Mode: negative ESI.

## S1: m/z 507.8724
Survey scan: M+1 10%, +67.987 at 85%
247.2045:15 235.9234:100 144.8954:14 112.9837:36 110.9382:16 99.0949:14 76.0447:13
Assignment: Reads as inorganic or metal-containing ion. Estimated probability 0.65. tR 20.5 min. Collision energy 25.

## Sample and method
Species: Mus musculus
Instrument: Thermo Q Exactive Plus Orbitrap
Preparation in this study: Liver lipids extracted by MTBE/methanol/water, dried under nitrogen; reversed-phase C18 UPLC; Q Exactive Plus, positive and negative ESI, MS1 200-1800, HCD MS2; LipidSearch identification.
Sample metadata: time: 16 weeks; method: negative mode, reversed phase C18; material: liver; genotype: LBP overexpression knock-in (LBP KI/KI); treatment: high-fat diet
Dataset: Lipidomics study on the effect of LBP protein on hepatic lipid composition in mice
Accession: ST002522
